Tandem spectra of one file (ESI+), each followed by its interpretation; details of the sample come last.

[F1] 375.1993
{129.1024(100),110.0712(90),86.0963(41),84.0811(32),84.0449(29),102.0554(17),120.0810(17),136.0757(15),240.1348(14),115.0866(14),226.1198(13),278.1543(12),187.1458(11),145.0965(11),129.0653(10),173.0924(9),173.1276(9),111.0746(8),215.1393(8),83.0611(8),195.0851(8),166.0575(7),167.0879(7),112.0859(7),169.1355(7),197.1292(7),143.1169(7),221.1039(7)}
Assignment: By mass alone: 145.0965 C6H13N2O2+, 129.0653 C5H9N2O2+, 115.0866 C5H11N2O+, 110.0712 C5H8N3+, 102.0554 C4H8NO2+, 86.0963 C5H12N+, 84.0811 C5H10N+, 84.0449 C4H6NO+, 83.0611 C4H7N2+. Often a marker: 110.0712 (histidine immonium), 86.0963 (leucine or isoleucine immonium), 84.0811 (lysine or pipecolate immonium); isomers are possible. Retention time: 3.4 min.

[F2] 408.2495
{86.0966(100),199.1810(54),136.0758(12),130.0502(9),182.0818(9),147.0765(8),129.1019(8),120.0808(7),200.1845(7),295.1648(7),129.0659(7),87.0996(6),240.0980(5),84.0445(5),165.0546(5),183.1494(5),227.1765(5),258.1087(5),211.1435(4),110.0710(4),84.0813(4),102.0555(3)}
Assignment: Tentatively Ile-Ile-Tyr, CCC(C)C(N)C(=O)NC(C(=O)NC(Cc1ccc(O)cc1)C(=O)O)C(C)CC or a related isomer (C21H33N3O5, [M+H]+). Retention time: 3.8 min.
Candidates for C21H33N3O5 [M+H]+, with the chance of each: Ile-Ile-Tyr, CCC(C)C(N)C(=O)NC(C(=O)NC(Cc1ccc(O)cc1)C(=O)O)C(C)CC 0.13; Ile-Leu-Tyr, CCC(C)C(N)C(=O)NC(CC(C)C)C(=O)NC(Cc1ccc(O)cc1)C(=O)O 0.08; Leu-Leu-Tyr, CC(C)CC(N)C(=O)NC(CC(C)C)C(=O)NC(Cc1ccc(O)cc1)C(=O)O 0.06; Leu-Ile-Tyr, CCC(C)C(NC(=O)C(N)CC(C)C)C(=O)NC(Cc1ccc(O)cc1)C(=O)O 0.06; none of these 0.67
Annotated peaks: 295.1648: C15H23N2O4+; 258.1087: C10H16N3O5+; 240.0980: C10H14N3O4+; 227.1765: C12H23N2O2+; 211.1435: C11H19N2O2+; 199.1810: C11H23N2O+; 183.1494: C10H19N2O+; 182.0818: C9H12NO3+; 165.0546: C9H9O3+; 147.0765: C5H11N2O3+; 136.0758: C8H10NO+; 130.0502: C5H8NO3+; 129.0659: C5H9N2O2+; 110.0710: C5H8N3+; 86.0966: C5H12N+; 84.0445: C4H6NO+

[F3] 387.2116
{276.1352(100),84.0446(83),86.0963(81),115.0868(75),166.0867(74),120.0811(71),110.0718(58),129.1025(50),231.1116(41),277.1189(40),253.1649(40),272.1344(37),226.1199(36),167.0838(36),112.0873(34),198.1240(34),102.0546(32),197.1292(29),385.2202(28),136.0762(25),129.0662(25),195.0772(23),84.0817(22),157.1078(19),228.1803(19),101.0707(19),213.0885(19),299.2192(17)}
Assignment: By mass alone: 157.1078 C6H13N4O+, 136.0762 C8H10NO+, 129.0662 C5H9N2O2+, 115.0868 C5H11N2O+, 102.0546 C4H8NO2+, 101.0707 C4H9N2O+, 86.0963 C5H12N+, 84.0817 C5H10N+, 84.0446 C4H6NO+. Often a marker: 136.0762 (tyrosine immonium), 86.0963 (leucine or isoleucine immonium), 84.0817 (lysine or pipecolate immonium); isomers are possible. Retention time: 3.5 min.

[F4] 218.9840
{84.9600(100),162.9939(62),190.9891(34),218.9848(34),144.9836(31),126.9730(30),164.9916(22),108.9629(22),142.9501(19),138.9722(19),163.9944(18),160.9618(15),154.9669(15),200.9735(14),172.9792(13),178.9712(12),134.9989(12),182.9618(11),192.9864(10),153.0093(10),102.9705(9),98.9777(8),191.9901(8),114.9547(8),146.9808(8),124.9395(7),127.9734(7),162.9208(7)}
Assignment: Likely inorganic or metal-containing ion. Retention time: 0.6 min.

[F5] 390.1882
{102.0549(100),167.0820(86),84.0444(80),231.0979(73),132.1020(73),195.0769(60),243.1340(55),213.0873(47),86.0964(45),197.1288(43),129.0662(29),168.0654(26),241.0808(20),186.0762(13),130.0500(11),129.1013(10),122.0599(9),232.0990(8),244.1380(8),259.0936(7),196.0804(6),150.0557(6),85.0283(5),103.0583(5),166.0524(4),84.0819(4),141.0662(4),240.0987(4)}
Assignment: Tentatively Glu-Glu-Ile, CCC(C)C(NC(=O)C(CCC(=O)O)NC(=O)C(N)CCC(=O)O)C(=O)O or a related isomer (C16H27N3O8, [M+H]+). Retention time: 3.0 min.
Candidates for C16H27N3O8 [M+H]+, with the chance of each: Glu-Glu-Leu, CC(C)CC(NC(=O)C(CCC(=O)O)NC(=O)C(N)CCC(=O)O)C(=O)O 0.30; Glu-Glu-Ile, CCC(C)C(NC(=O)C(CCC(=O)O)NC(=O)C(N)CCC(=O)O)C(=O)O 0.08; none of these 0.62
Annotated peaks: 259.0936: C10H15N2O6+; 243.1340: C11H19N2O4+; 241.0808: C10H13N2O5+; 231.0979: C9H15N2O5+; 213.0873: C9H13N2O4+; 197.1288: C10H17N2O2+; 195.0769: C9H11N2O3+; 186.0762: C8H12NO4+; 168.0654: C8H10NO3+; 167.0820: C8H11N2O2+; 150.0557: C8H8NO2+; 132.1020: C6H14NO2+; 130.0500: C5H8NO3+; 129.0662: C5H9N2O2+; 122.0599: C7H8NO+; 102.0549: C4H8NO2+; 86.0964: C5H12N+; 85.0283: C4H5O2+; 84.0819: C5H10N+; 84.0444: C4H6NO+

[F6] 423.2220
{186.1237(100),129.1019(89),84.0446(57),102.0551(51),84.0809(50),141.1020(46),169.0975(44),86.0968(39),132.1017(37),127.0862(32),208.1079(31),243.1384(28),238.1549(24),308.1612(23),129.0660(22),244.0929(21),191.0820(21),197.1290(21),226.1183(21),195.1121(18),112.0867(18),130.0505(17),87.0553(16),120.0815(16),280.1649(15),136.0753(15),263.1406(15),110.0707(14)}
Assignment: Likely formula C18H32N4O6 ([M+Na]+, ion C18H32N4NaO6+). This ion alone may not settle the call. Retention time: 3.2 min.
Annotated peaks: 308.1612: C15H22N3O4+; 244.0929: C9H14N3O5+; 243.1384: C16H19O2+; 238.1549: C12H20N3O2+; 226.1183: C10H16N3O3+; 208.1079: C10H14N3O2+; 197.1290: C10H17N2O2+; 195.1121: C10H15N2O2+; 191.0820: C10H11N2O2+; 186.1237: C8H16N3O2+; 169.0975: C8H13N2O2+; 141.1020: C7H13N2O+; 136.0753: C8H10NO+; 132.1017: C6H14NO2+; 130.0505: C5H8NO3+; 129.0660: C5H9N2O2+; 127.0862: C6H11N2O+; 112.0867: C5H10N3+; 110.0707: C5H8N3+; 102.0551: C4H8NO2+; 87.0553: C3H7N2O+; 86.0968: C5H12N+; 84.0809: C5H10N+; 84.0446: C4H6NO+

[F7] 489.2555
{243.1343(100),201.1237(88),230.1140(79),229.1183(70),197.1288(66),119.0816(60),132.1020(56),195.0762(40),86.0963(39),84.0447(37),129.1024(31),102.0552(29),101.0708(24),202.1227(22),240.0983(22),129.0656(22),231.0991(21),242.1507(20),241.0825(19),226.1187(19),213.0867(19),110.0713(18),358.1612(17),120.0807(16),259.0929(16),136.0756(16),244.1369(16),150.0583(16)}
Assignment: Tentative composition C21H37N4O9+. Retention time: 3.6 min.
Annotated peaks: 358.1612: C15H24N3O7+; 259.0929: C10H15N2O6+; 243.1343: C11H19N2O4+; 242.1507: C11H20N3O3+; 241.0825: C10H13N2O5+; 240.0983: C10H14N3O4+; 231.0991: C9H15N2O5+; 230.1140: C9H16N3O4+; 229.1183: C10H17N2O4+; 226.1187: C10H16N3O3+; 213.0867: C9H13N2O4+; 202.1227: C13H16NO+; 201.1237: C9H17N2O3+; 197.1288: C10H17N2O2+; 195.0762: C9H11N2O3+; 136.0756: C8H10NO+; 132.1020: C6H14NO2+; 129.0656: C5H9N2O2+; 119.0816: C4H11N2O2+; 110.0713: C5H8N3+; 102.0552: C4H8NO2+; 101.0708: C4H9N2O+; 86.0963: C5H12N+; 84.0447: C4H6NO+

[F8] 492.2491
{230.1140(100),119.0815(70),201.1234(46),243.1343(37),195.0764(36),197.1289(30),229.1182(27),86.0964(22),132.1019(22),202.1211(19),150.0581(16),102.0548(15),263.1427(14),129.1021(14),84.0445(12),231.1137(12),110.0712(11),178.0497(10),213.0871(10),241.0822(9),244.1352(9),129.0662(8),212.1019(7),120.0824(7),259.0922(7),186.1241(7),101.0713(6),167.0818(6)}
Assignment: Tentative formulas, best first: C28H34N3O5+, score 0.13. By mass alone: 129.0662 C5H9N2O2+, 119.0815 C4H11N2O2+, 110.0712 C5H8N3+, 102.0548 C4H8NO2+, 101.0713 C4H9N2O+, 86.0964 C5H12N+, 84.0445 C4H6NO+. Often a marker: 86.0964 (leucine or isoleucine immonium); isomers are possible. Retention time: 3.6 min.

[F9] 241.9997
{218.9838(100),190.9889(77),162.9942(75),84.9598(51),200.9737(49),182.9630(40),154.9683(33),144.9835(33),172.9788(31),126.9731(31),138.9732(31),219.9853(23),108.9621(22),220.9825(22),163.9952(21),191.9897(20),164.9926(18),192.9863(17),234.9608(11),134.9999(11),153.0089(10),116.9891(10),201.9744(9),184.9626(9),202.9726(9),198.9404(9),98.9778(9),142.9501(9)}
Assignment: Likely inorganic or metal-containing ion. Retention time: 0.5 min.

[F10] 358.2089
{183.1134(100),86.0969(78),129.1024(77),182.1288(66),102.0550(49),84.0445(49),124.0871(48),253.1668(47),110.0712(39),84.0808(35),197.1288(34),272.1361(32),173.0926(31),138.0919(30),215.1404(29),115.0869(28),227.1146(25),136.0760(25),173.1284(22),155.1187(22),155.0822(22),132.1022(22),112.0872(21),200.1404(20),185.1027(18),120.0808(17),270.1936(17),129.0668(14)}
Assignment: Tentative composition C15H28N5O5+. Retention time: 3.5 min.
Annotated peaks: 272.1361: C10H18N5O4+; 270.1936: C12H24N5O2+; 253.1668: C12H21N4O2+; 227.1146: C9H15N4O3+; 215.1404: C10H19N2O3+; 200.1404: C9H18N3O2+; 197.1288: C10H17N2O2+; 185.1027: C7H13N4O2+; 183.1134: C9H15N2O2+; 182.1288: C9H16N3O+; 173.1284: C8H17N2O2+; 173.0926: C7H13N2O3+; 155.1187: C8H15N2O+; 155.0822: C7H11N2O2+; 138.0919: C8H12NO+; 136.0760: C8H10NO+; 132.1022: C6H14NO2+; 129.0668: C5H9N2O2+; 124.0871: C6H10N3+; 115.0869: C5H11N2O+; 112.0872: C5H10N3+; 110.0712: C5H8N3+; 102.0550: C4H8NO2+; 86.0969: C5H12N+; 84.0808: C5H10N+; 84.0445: C4H6NO+

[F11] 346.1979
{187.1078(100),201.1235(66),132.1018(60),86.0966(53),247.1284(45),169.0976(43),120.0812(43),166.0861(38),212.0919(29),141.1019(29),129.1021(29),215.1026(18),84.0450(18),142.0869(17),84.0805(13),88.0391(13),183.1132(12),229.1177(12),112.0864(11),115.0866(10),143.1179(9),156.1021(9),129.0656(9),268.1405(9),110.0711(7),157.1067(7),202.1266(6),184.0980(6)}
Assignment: Likely formula C15H27N3O6 ([M+H]+, ion C15H28N3O6+). Retention time: 3.6 min.
Candidates for C15H27N3O6 [M+H]+, with the chance of each: Val-Asp-Leu, CC(C)CC(NC(=O)C(CC(=O)O)NC(=O)C(N)C(C)C)C(=O)O 0.11; none of these 0.89
Annotated peaks: 247.1284: C10H19N2O5+; 229.1177: C10H17N2O4+; 215.1026: C9H15N2O4+; 212.0919: C10H14NO4+; 201.1235: C9H17N2O3+; 187.1078: C8H15N2O3+; 184.0980: C9H14NO3+; 183.1132: C9H15N2O2+; 169.0976: C8H13N2O2+; 166.0861: C9H12NO2+; 156.1021: C8H14NO2+; 143.1179: C7H15N2O+; 142.0869: C7H12NO2+; 141.1019: C7H13N2O+; 132.1018: C6H14NO2+; 129.0656: C5H9N2O2+; 115.0866: C5H11N2O+; 112.0864: C5H10N3+; 110.0711: C5H8N3+; 88.0391: C3H6NO2+; 86.0966: C5H12N+; 84.0805: C5H10N+; 84.0450: C4H6NO+

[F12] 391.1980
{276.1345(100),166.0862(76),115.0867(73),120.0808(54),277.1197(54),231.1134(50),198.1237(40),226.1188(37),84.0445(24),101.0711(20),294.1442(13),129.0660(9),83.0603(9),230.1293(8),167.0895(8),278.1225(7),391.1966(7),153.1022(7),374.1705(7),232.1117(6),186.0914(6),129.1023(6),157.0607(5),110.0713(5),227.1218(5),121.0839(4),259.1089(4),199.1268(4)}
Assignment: Tentatively Pro-Gln-Phe, NC(=O)CCC(NC(=O)C1CCCN1)C(=O)NC(Cc1ccccc1)C(=O)O or a related isomer (C19H26N4O5, [M+H]+). Retention time: 3.5 min.
Candidates for C19H26N4O5 [M+H]+, with the chance of each: Pro-Gln-Phe, NC(=O)CCC(NC(=O)C1CCCN1)C(=O)NC(Cc1ccccc1)C(=O)O 0.66; NC(CCC(=O)NC(=O)C1CCCN1)C(=O)NC(Cc1ccccc1)C(=O)O (in silico) 0.03; none of these 0.31
Annotated peaks: 391.1966: C19H27N4O5+ (precursor); 374.1705: C19H24N3O5+; 294.1442: C14H20N3O4+; 277.1197: C14H17N2O4+; 276.1345: C14H18N3O3+; 232.1117: C17H14N+; 231.1134: C13H15N2O2+; 230.1293: C13H16N3O+; 226.1188: C10H16N3O3+; 198.1237: C9H16N3O2+; 186.0914: C12H12NO+; 166.0862: C9H12NO2+; 157.0607: C6H9N2O3+; 153.1022: C8H13N2O+; 129.0660: C5H9N2O2+; 115.0867: C5H11N2O+; 110.0713: C5H8N3+; 101.0711: C4H9N2O+; 84.0445: C4H6NO+; 83.0603: C4H7N2+

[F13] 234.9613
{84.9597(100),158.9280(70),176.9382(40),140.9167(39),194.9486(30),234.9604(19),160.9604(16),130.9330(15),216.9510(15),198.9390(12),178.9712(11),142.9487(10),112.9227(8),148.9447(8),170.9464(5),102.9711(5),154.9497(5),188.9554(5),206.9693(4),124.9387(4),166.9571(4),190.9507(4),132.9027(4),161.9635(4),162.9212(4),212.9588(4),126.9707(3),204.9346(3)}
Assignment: Likely inorganic or metal-containing ion. Retention time: 0.6 min.

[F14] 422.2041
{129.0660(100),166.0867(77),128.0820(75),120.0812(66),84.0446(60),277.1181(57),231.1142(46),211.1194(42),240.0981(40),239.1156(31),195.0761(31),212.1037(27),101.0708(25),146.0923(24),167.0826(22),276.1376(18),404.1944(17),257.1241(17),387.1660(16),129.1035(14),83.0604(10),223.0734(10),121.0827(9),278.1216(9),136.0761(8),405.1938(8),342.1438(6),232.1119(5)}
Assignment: [M+H]+ of C19H27N5O6; probably Gln-Gln-Phe, NC(=O)CCC(N)C(=O)NC(CCC(N)=O)C(=O)NC(Cc1ccccc1)C(=O)O or a near isomer. Retention time: 3.0 min.
Candidates for C19H27N5O6 [M+H]+, with the chance of each: Gln-Gln-Phe, NC(=O)CCC(N)C(=O)NC(CCC(N)=O)C(=O)NC(Cc1ccccc1)C(=O)O 0.71; none of these 0.29
Annotated peaks: 404.1944: C19H26N5O5+; 387.1660: C19H23N4O5+; 342.1438: C18H20N3O4+; 277.1181: C14H17N2O4+; 276.1376: C17H16N4+•; 257.1241: C10H17N4O4+; 240.0981: C10H14N3O4+; 232.1119: C17H14N+; 231.1142: C13H15N2O2+; 212.1037: C9H14N3O3+; 211.1194: C9H15N4O2+; 195.0761: C9H11N2O3+; 167.0826: C8H11N2O2+; 166.0867: C9H12NO2+; 146.0923: C5H12N3O2+; 136.0761: C8H10NO+; 129.0660: C5H9N2O2+; 128.0820: C5H10N3O+; 101.0708: C4H9N2O+; 84.0446: C4H6NO+; 83.0604: C4H7N2+

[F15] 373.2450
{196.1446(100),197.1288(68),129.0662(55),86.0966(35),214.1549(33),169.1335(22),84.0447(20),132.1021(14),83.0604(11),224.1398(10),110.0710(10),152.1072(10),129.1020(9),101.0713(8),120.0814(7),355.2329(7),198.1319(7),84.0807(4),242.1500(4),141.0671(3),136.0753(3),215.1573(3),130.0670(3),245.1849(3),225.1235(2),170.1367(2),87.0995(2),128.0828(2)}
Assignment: Tentatively Gln-Leu-Ile, CCC(C)C(NC(=O)C(CC(C)C)NC(=O)C(N)CCC(N)=O)C(=O)O or a related isomer (C17H32N4O5, [M+H]+). Retention time: 3.7 min.
Candidates for C17H32N4O5 [M+H]+, with the chance of each: Gln-Ile-Leu, CCC(C)C(NC(=O)C(N)CCC(N)=O)C(=O)NC(CC(C)C)C(=O)O 0.13; Gln-Leu-Leu, CC(C)CC(NC(=O)C(CC(C)C)NC(=O)C(N)CCC(N)=O)C(=O)O 0.12; Gln-Leu-Ile, CCC(C)C(NC(=O)C(CC(C)C)NC(=O)C(N)CCC(N)=O)C(=O)O 0.08; Gln-Ile-Ile, CCC(C)C(NC(=O)C(NC(=O)C(N)CCC(N)=O)C(C)CC)C(=O)O 0.06; none of these 0.61
Annotated peaks: 355.2329: C17H31N4O4+; 242.1500: C11H20N3O3+; 224.1398: C11H18N3O2+; 214.1549: C10H20N3O2+; 197.1288: C10H17N2O2+; 196.1446: C10H18N3O+; 169.1335: C9H17N2O+; 152.1072: C9H14NO+; 132.1021: C6H14NO2+; 129.0662: C5H9N2O2+; 110.0710: C5H8N3+; 101.0713: C4H9N2O+; 86.0966: C5H12N+; 84.0807: C5H10N+; 84.0447: C4H6NO+; 83.0604: C4H7N2+

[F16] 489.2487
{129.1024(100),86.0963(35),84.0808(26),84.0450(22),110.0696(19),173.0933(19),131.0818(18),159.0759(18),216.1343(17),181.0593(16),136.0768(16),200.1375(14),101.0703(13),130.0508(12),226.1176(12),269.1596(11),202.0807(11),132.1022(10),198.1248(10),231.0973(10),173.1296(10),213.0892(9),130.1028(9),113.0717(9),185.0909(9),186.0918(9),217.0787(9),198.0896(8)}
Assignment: By mass alone: 159.0759 C6H11N2O3+, 136.0768 C8H10NO+, 132.1022 C6H14NO2+, 131.0818 C5H11N2O2+, 130.0508 C5H8NO3+, 113.0717 C5H9N2O+, 101.0703 C4H9N2O+, 86.0963 C5H12N+, 84.0808 C5H10N+, 84.0450 C4H6NO+. Often a marker: 136.0768 (tyrosine immonium), 86.0963 (leucine or isoleucine immonium), 84.0808 (lysine or pipecolate immonium); isomers are possible. Retention time: 3.3 min.

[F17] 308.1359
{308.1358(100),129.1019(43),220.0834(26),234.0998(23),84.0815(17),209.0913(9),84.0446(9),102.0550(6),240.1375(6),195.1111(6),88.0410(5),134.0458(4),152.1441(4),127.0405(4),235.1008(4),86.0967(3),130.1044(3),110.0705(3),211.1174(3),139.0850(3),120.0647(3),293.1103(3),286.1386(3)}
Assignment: Tentative formulas, best first: C13H18N5O4+, score 0.71. The first would be C13H17N5O4 as [M+H]+. Assuming C13H18N5O4+: main product ions: 234.0998 C10H12N5O2+, 220.0834 C9H10N5O2+, 152.1441 C10H18N+, 110.0705 C5H8N3+, 102.0550 C4H8NO2+, 86.0967 C5H12N+, 84.0815 C5H10N+, 84.0446 C4H6NO+. Retention time: 1.0 min.

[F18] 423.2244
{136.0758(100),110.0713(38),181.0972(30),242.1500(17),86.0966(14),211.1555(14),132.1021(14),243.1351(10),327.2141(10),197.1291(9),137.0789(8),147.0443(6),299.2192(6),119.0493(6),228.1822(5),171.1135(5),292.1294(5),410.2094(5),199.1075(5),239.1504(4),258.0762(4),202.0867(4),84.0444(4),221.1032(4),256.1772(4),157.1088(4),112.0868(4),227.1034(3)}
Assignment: Tentatively Tyr-Gln-Ile, CCC(C)C(NC(=O)C(CCC(N)=O)NC(=O)C(N)Cc1ccc(O)cc1)C(=O)O or a related isomer (C20H30N4O6, [M+H]+). Retention time: 3.7 min.
Annotated peaks: 292.1294: C14H18N3O4+; 243.1351: C11H19N2O4+; 242.1500: C11H20N3O3+; 211.1555: C10H19N4O+; 202.0867: C12H12NO2+; 199.1075: C9H15N2O3+; 197.1291: C10H17N2O2+; 181.0972: C9H13N2O2+; 171.1135: C8H15N2O2+; 147.0443: C9H7O2+; 136.0758: C8H10NO+; 132.1021: C6H14NO2+; 119.0493: C8H7O+; 110.0713: C5H8N3+; 86.0966: C5H12N+; 84.0444: C4H6NO+

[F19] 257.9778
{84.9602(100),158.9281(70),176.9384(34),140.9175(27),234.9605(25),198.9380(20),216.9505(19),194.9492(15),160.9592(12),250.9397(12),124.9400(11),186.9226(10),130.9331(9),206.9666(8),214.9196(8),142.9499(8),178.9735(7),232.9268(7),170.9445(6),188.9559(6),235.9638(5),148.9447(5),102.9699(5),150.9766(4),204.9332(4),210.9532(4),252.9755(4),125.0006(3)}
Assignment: Likely inorganic or metal-containing ion. Retention time: 0.6 min.

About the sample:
Species: Kyphosus
Acquired on: maXis
Preparation in this study: Digesta homogenized in 50% MeOH/H2O (1:20 w/v), extracted at 4 C, dried, reconstituted with sulfadimethoxine internal standard. Kinetex polar C18 column, water/acetonitrile with 0.1% formic acid, Bruker maXis HD qToF, ESI positive, DDA.
This injection: gut section: stomach; extract: 50% MeOH/H2O; method: polar C18, ESI positive, DDA, maXis HD; material: gut digesta
Study: Fishgut Samples from Kona June 2019
Repository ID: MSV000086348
